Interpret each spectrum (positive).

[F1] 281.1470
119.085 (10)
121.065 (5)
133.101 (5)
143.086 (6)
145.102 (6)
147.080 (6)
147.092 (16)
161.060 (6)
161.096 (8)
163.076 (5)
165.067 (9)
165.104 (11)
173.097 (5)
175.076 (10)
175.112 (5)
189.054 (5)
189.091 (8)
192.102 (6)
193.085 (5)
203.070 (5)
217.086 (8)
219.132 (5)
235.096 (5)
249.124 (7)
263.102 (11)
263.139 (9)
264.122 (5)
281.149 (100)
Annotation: C12H22N2NaO4+; most likely C12H22N2O4 as [M+Na]+. No structure assigned. This ion alone may not settle the call. Confidence 0.83. RT = 2.4 min.
Peaks:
  281.149 C12H22N2NaO4+ (precursor)
  264.122 C12H19NNaO4+ (loss of NH3)
  235.096 C11H16NaO4+ (loss of CH6N2)
  193.085 C9H14NaO3+ (loss of C3H8N2O)
  192.102 C11H14NO2+ (loss of CH8NNaO2)
  189.091 C12H13O2+ (loss of H9N2NaO2)
  175.076 C11H11O2+
  163.076 C10H11O2+
  161.096 C11H13O+
  161.060 C10H9O2+
  147.092 C9H11N2+
  147.080 C10H11O+
  145.102 C11H13+
  143.086 C11H11+
  133.101 C10H13+
  121.065 C8H9O+
  119.085 C9H11+

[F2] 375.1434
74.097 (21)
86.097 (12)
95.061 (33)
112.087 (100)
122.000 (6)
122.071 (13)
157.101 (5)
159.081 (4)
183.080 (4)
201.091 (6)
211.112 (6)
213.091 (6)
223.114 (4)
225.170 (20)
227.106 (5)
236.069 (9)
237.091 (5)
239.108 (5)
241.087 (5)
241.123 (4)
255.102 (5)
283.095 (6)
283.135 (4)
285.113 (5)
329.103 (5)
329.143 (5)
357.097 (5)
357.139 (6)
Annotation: Small ions: 122.071 C6H8N3+, 112.087 C5H10N3+, 95.061 C5H7N2+, 86.097 C5H12N+. No confident formula. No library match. RT = 2.4 min

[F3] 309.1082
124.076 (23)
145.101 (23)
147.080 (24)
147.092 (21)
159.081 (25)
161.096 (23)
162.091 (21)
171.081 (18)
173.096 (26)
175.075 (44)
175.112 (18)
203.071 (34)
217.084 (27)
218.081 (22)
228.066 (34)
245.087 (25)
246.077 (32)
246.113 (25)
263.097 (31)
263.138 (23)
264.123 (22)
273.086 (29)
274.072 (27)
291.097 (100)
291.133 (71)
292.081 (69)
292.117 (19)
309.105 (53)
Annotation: C14H17N2O6+; most likely C14H16N2O6 as [M+H]+. No structure assigned. This scan alone may not settle the call. Confidence 0.72. RT = 2.4 min.
Peaks:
  274.072 C14H12NO5+ (loss of H2O + NH3)
  246.077 C13H12NO4+ (loss of CH5NO2)
  228.066 C13H10NO3+ (loss of CH7NO3)
  218.081 C12H12NO3+ (loss of C2H5NO3)
  217.084 C8H13N2O5+ (loss of C6H4O)
  203.071 C12H11O3+
  175.112 C12H15O+
  175.075 C11H11O2+
  173.096 C12H13O+
  171.081 C12H11O+
  162.091 C10H12NO+
  161.096 C11H13O+
  159.081 C11H11O+
  147.092 C9H11N2+
  147.080 C10H11O+
  145.101 C11H13+
  124.076 C7H10NO+

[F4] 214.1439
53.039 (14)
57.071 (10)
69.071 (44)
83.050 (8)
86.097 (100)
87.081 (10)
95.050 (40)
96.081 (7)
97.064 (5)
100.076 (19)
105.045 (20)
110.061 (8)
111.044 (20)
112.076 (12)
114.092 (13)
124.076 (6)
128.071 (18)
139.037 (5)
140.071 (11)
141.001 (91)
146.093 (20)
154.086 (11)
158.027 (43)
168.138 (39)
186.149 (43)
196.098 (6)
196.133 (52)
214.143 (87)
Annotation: Precursor loses H2O to 196.133, CO to 186.149, CH2O2 to 168.138. Small ions: 168.138 C10H18NO+, 154.086 C8H12NO2+, 146.093 C5H12N3O2+, 140.071 C7H10NO2+, 128.071 C6H10NO2+, 124.076 C7H10NO+, 114.092 C6H12NO+, 112.076 C6H10NO+, 111.044 C6H7O2+, 110.061 C6H8NO+, 100.076 C5H10NO+, 96.081 C6H10N+, 95.050 C6H7O+, 87.081 C5H11O+, 86.097 C5H12N+, 83.050 C5H7O+. Possible markers: 86.097 (leucine or isoleucine immonium). No confident formula. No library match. RT = 2.4 min

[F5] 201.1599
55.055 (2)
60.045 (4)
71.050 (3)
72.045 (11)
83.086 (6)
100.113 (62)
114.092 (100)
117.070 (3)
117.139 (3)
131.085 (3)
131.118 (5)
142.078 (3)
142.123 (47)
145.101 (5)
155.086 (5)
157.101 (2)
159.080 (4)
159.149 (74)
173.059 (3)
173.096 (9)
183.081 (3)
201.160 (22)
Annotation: Tentatively N,n'-diacetyl-1,6-diaminohexane, CC(=O)NCCCCCCNC(C)=O (C10H20N2O2, [M+H]+). Likely class: Carboxylic acids and derivatives. Confidence 0.57. RT = 2.4 min.
Peaks:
  201.160 C10H21N2O2+ (precursor)
  159.149 C8H19N2O+ (loss of C2H2O)
  142.123 C8H16NO+ (loss of C2H5NO)
  131.118 C6H15N2O+ (loss of C4H6O)
  114.092 C6H12NO+ (loss of C4H9NO)
  100.113 C6H14N+
  83.086 C6H11+
  72.045 C3H6NO+
  60.045 C2H6NO+
Structure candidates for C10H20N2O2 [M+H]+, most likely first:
  N,n'-diacetyl-1,6-diaminohexane, CC(=O)NCCCCCCNC(C)=O (0.57)
  not listed (0.43)

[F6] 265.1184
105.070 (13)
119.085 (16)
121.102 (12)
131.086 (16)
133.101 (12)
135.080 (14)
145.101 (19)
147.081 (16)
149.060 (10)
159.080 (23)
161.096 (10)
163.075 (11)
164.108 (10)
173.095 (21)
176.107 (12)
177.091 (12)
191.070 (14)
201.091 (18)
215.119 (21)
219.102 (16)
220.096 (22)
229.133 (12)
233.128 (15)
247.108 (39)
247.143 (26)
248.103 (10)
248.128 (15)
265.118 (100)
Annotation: Ion formula probably C13H17N2O4+. Confidence 0.63. RT = 2.4 min.
Peaks:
  265.118 C13H17N2O4+ (precursor)
  247.108 C13H15N2O3+ (loss of H2O)
  191.070 C11H11O3+ (loss of C2H6N2O)
  177.091 C11H13O2+ (loss of C2H4N2O2)
  176.107 C11H14NO+ (loss of C2H3NO3)
  164.108 C10H14NO+
  163.075 C10H11O2+
  161.096 C11H13O+
  159.080 C11H11O+
  149.060 C9H9O2+
  147.081 C10H11O+
  145.101 C11H13+
  135.080 C9H11O+
  133.101 C10H13+
  131.086 C10H11+
  121.102 C9H13+
  119.085 C9H11+
  105.070 C8H9+

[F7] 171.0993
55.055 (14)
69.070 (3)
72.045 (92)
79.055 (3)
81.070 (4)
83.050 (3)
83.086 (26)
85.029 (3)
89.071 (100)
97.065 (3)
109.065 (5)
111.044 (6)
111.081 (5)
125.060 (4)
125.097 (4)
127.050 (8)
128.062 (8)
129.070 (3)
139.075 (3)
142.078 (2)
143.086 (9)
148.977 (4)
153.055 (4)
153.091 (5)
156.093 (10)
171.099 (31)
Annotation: Small ions: 127.050 C5H7N2O2+, 111.044 C6H7O2+. No confident formula. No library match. RT = 2.4 min

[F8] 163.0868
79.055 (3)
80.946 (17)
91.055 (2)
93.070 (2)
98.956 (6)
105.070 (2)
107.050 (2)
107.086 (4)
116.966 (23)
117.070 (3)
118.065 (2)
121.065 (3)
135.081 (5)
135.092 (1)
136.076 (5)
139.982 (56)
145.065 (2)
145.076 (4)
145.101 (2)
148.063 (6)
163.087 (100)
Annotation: Ion formula probably C9H11N2O+. RT = 2.4 min

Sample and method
Source given for the study: environmental samples
Acquired on: Q Exactive HF
Preparation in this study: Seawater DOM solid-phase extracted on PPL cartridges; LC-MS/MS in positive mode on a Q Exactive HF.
Material: seawater dissolved organic matter
Setting: incubation experiment E1
Method: LC-MS/MS positive mode, Q Exactive HF
Extract: PPL solid-phase extraction
Data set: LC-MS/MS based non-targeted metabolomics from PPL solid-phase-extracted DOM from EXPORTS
